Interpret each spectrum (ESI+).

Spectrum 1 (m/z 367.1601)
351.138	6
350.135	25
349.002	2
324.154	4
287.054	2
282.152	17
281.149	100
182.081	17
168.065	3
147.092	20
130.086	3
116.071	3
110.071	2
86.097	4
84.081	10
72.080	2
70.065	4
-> Tentative composition C16H23N4O6+. A better scan would help confirm this. Estimated probability 0.77. Observed at 1.8 min.
Peaks: 350.135: C16H20N3O6+ (NH3 lost) | 281.149: C14H21N2O4+ (C2H2N2O2 lost) | 182.081: C9H12NO3+ (C7H11N3O3 lost) | 147.092: C9H11N2+ | 84.081: C5H10N+

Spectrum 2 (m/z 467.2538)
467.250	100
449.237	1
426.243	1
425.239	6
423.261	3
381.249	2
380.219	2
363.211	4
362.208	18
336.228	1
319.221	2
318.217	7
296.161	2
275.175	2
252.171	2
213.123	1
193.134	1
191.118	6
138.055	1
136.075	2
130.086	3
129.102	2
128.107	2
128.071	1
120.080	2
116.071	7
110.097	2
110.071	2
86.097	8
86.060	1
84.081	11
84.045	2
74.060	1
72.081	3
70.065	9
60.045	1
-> By mass alone: 120.080 C8H10N+, 116.071 C5H10NO2+, 110.097 C7H12N+, 86.097 C5H12N+, 86.060 C4H8NO+, 84.081 C5H10N+, 84.045 C4H6NO+, 74.060 C3H8NO+, 72.081 C4H10N+, 70.065 C4H8N+, 60.045 C2H6NO+. Possible markers: 86.097 (leucine or isoleucine immonium), 84.081 (lysine or pipecolate immonium), 70.065 (proline immonium). No formula scored well. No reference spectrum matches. Observed at 1.7 min.

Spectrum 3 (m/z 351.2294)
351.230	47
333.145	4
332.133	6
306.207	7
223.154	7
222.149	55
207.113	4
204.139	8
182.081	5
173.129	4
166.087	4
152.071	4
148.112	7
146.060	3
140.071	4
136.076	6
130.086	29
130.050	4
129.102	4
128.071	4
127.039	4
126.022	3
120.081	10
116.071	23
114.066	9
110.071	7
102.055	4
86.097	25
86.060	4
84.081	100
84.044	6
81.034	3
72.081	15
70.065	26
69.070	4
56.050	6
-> Tentative composition C19H31N2O4+. A better scan would help confirm this. Estimated probability 0.62. Observed at 1.8 min.
Peaks: 351.230: C19H31N2O4+ (precursor) | 306.207: C18H28NO3+ (CH3NO lost) | 222.149: C13H20NO2+ (C6H11NO2 lost) | 207.113: C11H15N2O2+ (C8H16O2 lost) | 204.139: C13H18NO+ (C6H13NO3 lost) | 182.081: C9H12NO3+ (C10H19NO lost) | 148.112: C10H14N+ | 136.076: C8H10NO+ | 130.086: C6H12NO2+ | 128.071: C6H10NO2+ | 120.081: C8H10N+ | 116.071: C5H10NO2+ | 102.055: C4H8NO2+ | 86.097: C5H12N+ | 86.060: C4H8NO+ | 84.081: C5H10N+ | 84.044: C4H6NO+ | 72.081: C4H10N+ | 70.065: C4H8N+ | 69.070: C5H9+ | 56.050: C3H6N+

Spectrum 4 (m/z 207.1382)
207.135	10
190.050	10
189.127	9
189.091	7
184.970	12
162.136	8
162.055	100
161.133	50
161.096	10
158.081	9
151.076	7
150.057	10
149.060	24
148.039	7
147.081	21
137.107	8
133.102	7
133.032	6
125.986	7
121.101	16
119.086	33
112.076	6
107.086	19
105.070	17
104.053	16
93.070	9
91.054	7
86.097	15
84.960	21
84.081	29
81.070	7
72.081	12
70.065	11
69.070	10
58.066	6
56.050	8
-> Neutral losses: CH2O2 to 161.133. By mass alone: 161.133 C12H17+, 137.107 C8H13N2+, 119.086 C9H11+, 107.086 C8H11+, 105.070 C8H9+, 93.070 C7H9+, 91.054 C7H7+, 86.097 C5H12N+, 84.081 C5H10N+, 81.070 C6H9+, 72.081 C4H10N+, 70.065 C4H8N+, 69.070 C5H9+, 58.066 C3H8N+, 56.050 C3H6N+. Possible markers: 86.097 (leucine or isoleucine immonium), 84.081 (lysine or pipecolate immonium). No formula scored well. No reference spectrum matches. Observed at 1.8 min.

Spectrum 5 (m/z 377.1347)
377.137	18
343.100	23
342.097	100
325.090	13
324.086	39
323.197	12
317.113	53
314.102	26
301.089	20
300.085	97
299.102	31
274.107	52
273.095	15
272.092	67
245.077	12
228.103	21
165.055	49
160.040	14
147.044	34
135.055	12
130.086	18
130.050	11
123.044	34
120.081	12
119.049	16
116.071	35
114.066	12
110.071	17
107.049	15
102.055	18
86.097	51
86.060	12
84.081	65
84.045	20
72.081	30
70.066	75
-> Neutral losses: H2O + NH3 to 342.097, C2H4O2 to 317.113. By mass alone: 130.050 C5H8NO3+, 120.081 C8H10N+, 116.071 C5H10NO2+, 114.066 C4H8N3O+, 107.049 C7H7O+, 102.055 C4H8NO2+, 86.097 C5H12N+, 86.060 C4H8NO+, 84.081 C5H10N+, 84.045 C4H6NO+, 72.081 C4H10N+, 70.066 C4H8N+. Possible markers: 86.097 (leucine or isoleucine immonium), 84.081 (lysine or pipecolate immonium), 84.045 (glutamate or glutamine fragment). Tentative formulas, best first: C18H21N2O7+ 0.23. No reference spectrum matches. Observed at 1.7 min.

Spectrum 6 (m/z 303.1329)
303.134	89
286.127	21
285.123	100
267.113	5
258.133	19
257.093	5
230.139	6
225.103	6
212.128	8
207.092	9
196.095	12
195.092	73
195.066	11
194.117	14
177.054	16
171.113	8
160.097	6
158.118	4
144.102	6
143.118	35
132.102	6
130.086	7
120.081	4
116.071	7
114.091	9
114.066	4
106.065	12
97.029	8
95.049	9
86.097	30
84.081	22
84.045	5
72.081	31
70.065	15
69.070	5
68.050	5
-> Tentatively Aspergillspin B, OCC(O)C(O)CC(O)c1nccc2c1[nH]c1ccccc12 (C16H18N2O4, [M+H]+). Estimated probability 0.50. Observed at 1.8 min.
Peaks: 303.134: C16H19N2O4+ (precursor) | 285.123: C16H17N2O3+ (H2O lost) | 267.113: C16H15N2O2+ (2 H2O lost) | 257.093: C14H13N2O3+ (C2H6O lost) | 225.103: C14H13N2O+ (C2H6O3 lost) | 207.092: C14H11N2+ (C2H8O4 lost) | 195.092: C13H11N2+ (C3H8O4 lost) | 195.066: C10H11O4+ (C6H8N2 lost) | 194.117: C11H16NO2+ (C5H3NO2 lost) | 177.054: C10H9O3+ (C6H10N2O lost) | 171.113: C8H15N2O2+ (C8H4O2 lost) | 160.097: C7H14NO3+ (C9H5NO lost) | 144.102: C7H14NO2+ (C9H5NO2 lost) | 132.102: C6H14NO2+ (C10H5NO2 lost) | 130.086: C6H12NO2+ (C10H7NO2 lost) | 120.081: C8H10N+ (C8H9NO4 lost) | 116.071: C5H10NO2+ (C11H9NO2 lost) | 114.091: C6H12NO+ (C10H7NO3 lost) | 106.065: C7H8N+ (C9H11NO4 lost) | 97.029: C5H5O2+ | 95.049: C6H7O+ | 86.097: C5H12N+ | 84.081: C5H10N+ | 84.045: C4H6NO+ | 72.081: C4H10N+ | 70.065: C4H8N+ | 69.070: C5H9+ | 68.050: C4H6N+
Structure candidates for C16H18N2O4 [M+H]+, most likely first: Aspergillspin B, OCC(O)C(O)CC(O)c1nccc2c1[nH]c1ccccc12 (50%) | none of these (50%)

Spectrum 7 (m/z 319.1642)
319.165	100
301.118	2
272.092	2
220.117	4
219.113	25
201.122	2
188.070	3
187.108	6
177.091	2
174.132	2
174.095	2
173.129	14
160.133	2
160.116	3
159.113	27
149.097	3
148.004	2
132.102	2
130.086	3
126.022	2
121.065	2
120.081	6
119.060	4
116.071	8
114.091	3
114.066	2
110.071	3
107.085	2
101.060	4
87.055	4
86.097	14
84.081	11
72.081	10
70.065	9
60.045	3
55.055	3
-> Ion C17H23N2O4+, likely [M+H]+ of C17H22N2O4; structure open. A better scan would help confirm this. Estimated probability 0.71. Observed at 1.8 min.
Peaks: 319.165: C17H23N2O4+ (precursor) | 219.113: C12H15N2O2+ (C5H8O2 lost) | 201.122: C9H17N2O3+ (C8H6O lost) | 188.070: C11H10NO2+ (C6H13NO2 lost) | 187.108: C8H15N2O3+ (C9H8O lost) | 177.091: C11H13O2+ (C6H10N2O2 lost) | 173.129: C8H17N2O2+ (C9H6O2 lost) | 160.133: C8H18NO2+ (C9H5NO2 lost) | 159.113: C7H15N2O2+ (C10H8O2 lost) | 149.097: C10H13O+ (C7H10N2O3 lost) | 132.102: C6H14NO2+ (C11H9NO2 lost) | 130.086: C6H12NO2+ (C11H11NO2 lost) | 121.065: C8H9O+ (C9H14N2O3 lost) | 120.081: C8H10N+ (C9H13NO4 lost) | 119.060: C7H7N2+ | 116.071: C5H10NO2+ | 114.091: C6H12NO+ | 107.085: C8H11+ | 101.060: C5H9O2+ | 87.055: C3H7N2O+ | 86.097: C5H12N+ | 84.081: C5H10N+ | 72.081: C4H10N+ | 70.065: C4H8N+ | 60.045: C2H6NO+ | 55.055: C4H7+

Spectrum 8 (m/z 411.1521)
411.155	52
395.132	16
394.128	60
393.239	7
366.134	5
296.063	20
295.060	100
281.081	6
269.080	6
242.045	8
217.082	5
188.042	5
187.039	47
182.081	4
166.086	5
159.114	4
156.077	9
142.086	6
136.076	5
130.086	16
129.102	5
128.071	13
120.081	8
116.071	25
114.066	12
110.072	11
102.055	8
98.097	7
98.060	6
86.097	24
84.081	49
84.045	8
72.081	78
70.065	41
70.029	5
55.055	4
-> By mass alone: 130.086 C6H12NO2+, 120.081 C8H10N+, 116.071 C5H10NO2+, 102.055 C4H8NO2+, 98.097 C6H12N+, 86.097 C5H12N+, 84.081 C5H10N+, 84.045 C4H6NO+, 72.081 C4H10N+, 70.065 C4H8N+. Possible markers: 86.097 (leucine or isoleucine immonium), 84.081 (lysine or pipecolate immonium), 70.065 (proline immonium). Tentative formulas, best first: C20H22F3N2O4+ 0.09; C14H27N4O8S+ 0.09. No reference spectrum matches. Observed at 1.8 min.

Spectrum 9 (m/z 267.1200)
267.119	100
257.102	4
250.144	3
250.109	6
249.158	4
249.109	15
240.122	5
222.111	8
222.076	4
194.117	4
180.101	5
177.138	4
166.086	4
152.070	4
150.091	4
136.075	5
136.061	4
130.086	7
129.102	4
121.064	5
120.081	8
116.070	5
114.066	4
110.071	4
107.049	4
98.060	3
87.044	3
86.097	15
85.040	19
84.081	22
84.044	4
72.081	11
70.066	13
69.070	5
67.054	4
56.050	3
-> Neutral losses: H2O to 249.109. Tentative formulas, best first: C10H15N6O3+ 0.84. If right, neutral C10H14N6O3, [M+H]+. If C10H15N6O3+: peaks explained: 249.109 C10H13N6O2+, 136.061 C5H6N5+, 130.086 C6H12NO2+, 129.102 C6H13N2O+, 116.070 C5H10NO2+, 114.066 C4H8N3O+, 110.071 C5H8N3+, 98.060 C5H8NO+, 86.097 C5H12N+, 85.040 C3H5N2O+, 84.081 C5H10N+, 84.044 C4H6NO+, 72.081 C4H10N+, 70.066 C4H8N+, 69.070 C5H9+, 67.054 C5H7+, 56.050 C3H6N+. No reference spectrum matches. Observed at 1.8 min.

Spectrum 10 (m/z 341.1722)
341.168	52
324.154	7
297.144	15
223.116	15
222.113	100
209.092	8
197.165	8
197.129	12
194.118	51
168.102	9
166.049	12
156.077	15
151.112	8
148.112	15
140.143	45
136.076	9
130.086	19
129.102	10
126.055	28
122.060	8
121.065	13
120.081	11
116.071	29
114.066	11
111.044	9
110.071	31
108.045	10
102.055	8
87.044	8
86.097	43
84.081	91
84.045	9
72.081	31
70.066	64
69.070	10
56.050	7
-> By mass alone: 151.112 C10H15O+, 148.112 C10H14N+, 140.143 C9H18N+, 126.055 C6H8NO2+, 121.065 C8H9O+, 120.081 C8H10N+, 116.071 C5H10NO2+, 102.055 C4H8NO2+, 87.044 C4H7O2+, 86.097 C5H12N+, 84.081 C5H10N+, 84.045 C4H6NO+, 72.081 C4H10N+, 70.066 C4H8N+, 69.070 C5H9+, 56.050 C3H6N+. Possible markers: 86.097 (leucine or isoleucine immonium), 84.081 (lysine or pipecolate immonium), 70.066 (proline immonium). No formula scored well. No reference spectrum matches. Observed at 1.8 min.

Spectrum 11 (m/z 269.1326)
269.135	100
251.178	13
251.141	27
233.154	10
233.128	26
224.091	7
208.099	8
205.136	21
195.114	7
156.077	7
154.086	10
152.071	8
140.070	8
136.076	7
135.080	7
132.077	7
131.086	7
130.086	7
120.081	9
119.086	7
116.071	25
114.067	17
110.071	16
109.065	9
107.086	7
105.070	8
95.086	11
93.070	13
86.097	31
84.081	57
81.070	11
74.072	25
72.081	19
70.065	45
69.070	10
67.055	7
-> By mass alone: 152.071 C8H10NO2+, 131.086 C10H11+, 120.081 C8H10N+, 119.086 C9H11+, 116.071 C5H10NO2+, 109.065 C7H9O+, 107.086 C8H11+, 105.070 C8H9+, 95.086 C7H11+, 93.070 C7H9+, 86.097 C5H12N+, 84.081 C5H10N+, 81.070 C6H9+, 74.072 C2H8N3+, 72.081 C4H10N+, 70.065 C4H8N+, 69.070 C5H9+, 67.055 C5H7+. Possible markers: 120.081 (phenylalanine immonium), 86.097 (leucine or isoleucine immonium), 84.081 (lysine or pipecolate immonium). No formula scored well. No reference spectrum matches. Observed at 1.8 min.

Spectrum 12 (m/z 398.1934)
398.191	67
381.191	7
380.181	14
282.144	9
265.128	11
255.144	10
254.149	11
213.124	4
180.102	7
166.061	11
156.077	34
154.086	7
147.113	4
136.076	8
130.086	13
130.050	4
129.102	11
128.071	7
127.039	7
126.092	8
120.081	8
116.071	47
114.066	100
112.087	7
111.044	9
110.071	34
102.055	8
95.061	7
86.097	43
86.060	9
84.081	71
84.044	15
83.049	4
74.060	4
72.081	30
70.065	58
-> Tentative composition C18H28N3O7+. A better scan would help confirm this. Estimated probability 0.55. Observed at 1.8 min.
Peaks: 398.191: C18H28N3O7+ (precursor) | 380.181: C18H26N3O6+ (H2O lost) | 282.144: C13H20N3O4+ (C5H8O3 lost) | 265.128: C11H21O7+ (C7H7N3 lost) | 255.144: C10H23O7+ (C8H5N3 lost) | 254.149: C12H20N3O3+ (C6H8O4 lost) | 213.124: C10H17N2O3+ (C8H11NO4 lost) | 180.102: C10H14NO2+ | 166.061: C7H8N3O2+ | 156.077: C6H10N3O2+ | 154.086: C8H12NO2+ | 136.076: C8H10NO+ | 130.086: C6H12NO2+ | 129.102: C6H13N2O+ | 128.071: C6H10NO2+ | 127.039: C6H7O3+ | 126.092: C7H12NO+ | 120.081: C8H10N+ | 116.071: C5H10NO2+ | 114.066: C4H8N3O+ | 112.087: C5H10N3+ | 111.044: C6H7O2+ | 110.071: C5H8N3+ | 102.055: C4H8NO2+ | 95.061: C5H7N2+ | 86.097: C5H12N+ | 86.060: C4H8NO+ | 84.081: C5H10N+ | 84.044: C4H6NO+ | 74.060: C3H8NO+ | 72.081: C4H10N+ | 70.065: C4H8N+

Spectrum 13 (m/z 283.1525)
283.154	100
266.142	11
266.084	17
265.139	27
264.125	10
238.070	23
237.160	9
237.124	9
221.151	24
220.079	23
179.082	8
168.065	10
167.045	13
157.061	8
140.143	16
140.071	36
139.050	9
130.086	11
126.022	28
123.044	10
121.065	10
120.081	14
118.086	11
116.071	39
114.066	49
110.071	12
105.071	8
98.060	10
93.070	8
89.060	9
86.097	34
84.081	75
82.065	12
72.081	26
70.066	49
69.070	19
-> By mass alone: 140.143 C9H18N+, 120.081 C8H10N+, 118.086 C5H12NO2+, 116.071 C5H10NO2+, 110.071 C5H8N3+, 105.071 C8H9+, 93.070 C7H9+, 89.060 C4H9O2+, 86.097 C5H12N+, 84.081 C5H10N+, 82.065 C5H8N+, 72.081 C4H10N+, 70.066 C4H8N+, 69.070 C5H9+. Possible markers: 120.081 (phenylalanine immonium), 110.071 (histidine immonium), 86.097 (leucine or isoleucine immonium). Tentative formulas, best first: C11H19N6O3+ 0.28. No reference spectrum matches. Observed at 1.8 min.

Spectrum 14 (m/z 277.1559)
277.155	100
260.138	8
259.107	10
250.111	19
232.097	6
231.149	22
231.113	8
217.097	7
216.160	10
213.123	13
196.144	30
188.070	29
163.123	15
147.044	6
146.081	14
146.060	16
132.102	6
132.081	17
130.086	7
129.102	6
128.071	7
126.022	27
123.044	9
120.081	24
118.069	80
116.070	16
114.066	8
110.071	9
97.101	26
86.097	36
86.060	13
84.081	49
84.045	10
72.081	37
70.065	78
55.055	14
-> By mass alone: 163.123 C10H15N2+, 146.081 C6H12NO3+, 132.081 C9H10N+, 120.081 C8H10N+, 116.070 C5H10NO2+, 97.101 C7H13+, 86.097 C5H12N+, 86.060 C4H8NO+, 84.081 C5H10N+, 84.045 C4H6NO+, 72.081 C4H10N+, 70.065 C4H8N+, 55.055 C4H7+. Possible markers: 120.081 (phenylalanine immonium), 86.097 (leucine or isoleucine immonium), 84.081 (lysine or pipecolate immonium). No formula scored well. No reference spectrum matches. Observed at 1.8 min.

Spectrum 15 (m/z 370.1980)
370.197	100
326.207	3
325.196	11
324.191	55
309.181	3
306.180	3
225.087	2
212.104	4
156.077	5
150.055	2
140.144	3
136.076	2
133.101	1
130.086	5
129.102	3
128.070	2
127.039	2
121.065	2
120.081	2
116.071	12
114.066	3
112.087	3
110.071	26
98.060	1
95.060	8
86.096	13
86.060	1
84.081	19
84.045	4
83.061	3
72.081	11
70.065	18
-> Ion C17H28N3O6+, likely [M+H]+ of C17H27N3O6; structure open. A better scan would help confirm this. Estimated probability 0.81. Observed at 1.7 min.
Peaks: 370.197: C17H28N3O6+ (precursor) | 326.207: C16H28N3O4+ (CO2 lost) | 324.191: C16H26N3O4+ (CH2O2 lost) | 309.181: C16H25N2O4+ (CH3NO2 lost) | 306.180: C16H24N3O3+ (CH2O2 + H2O lost) | 212.104: C9H14N3O3+ (C8H14O3 lost) | 156.077: C6H10N3O2+ | 140.144: C9H18N+ | 130.086: C6H12NO2+ | 129.102: C6H13N2O+ | 121.065: C8H9O+ | 120.081: C8H10N+ | 116.071: C5H10NO2+ | 114.066: C4H8N3O+ | 112.087: C5H10N3+ | 110.071: C5H8N3+ | 95.060: C5H7N2+ | 86.096: C5H12N+ | 84.081: C5H10N+ | 84.045: C4H6NO+ | 83.061: C4H7N2+ | 72.081: C4H10N+ | 70.065: C4H8N+
Structure candidates for C17H27N3O6 [M+H]+, most likely first: O=C(O)CCCCCCCCC(O)C(=O)NC(Cc1cnc[nH]1)C(=O)O (in silico) (7%) | O=C(O)CCCCCCCC(O)CC(=O)NC(Cc1cnc[nH]1)C(=O)O (in silico) (4%) | none of these (89%)

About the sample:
Organism or sample type: Mus musculus
Acquired on: Q Exactive
Study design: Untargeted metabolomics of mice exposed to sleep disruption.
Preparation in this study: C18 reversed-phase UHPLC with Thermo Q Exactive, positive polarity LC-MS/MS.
Treatment: sleep disruption (group not specified)
Method: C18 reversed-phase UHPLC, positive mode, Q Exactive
Strain: C57BL/6N
Project: ONR MouseStudy
MassIVE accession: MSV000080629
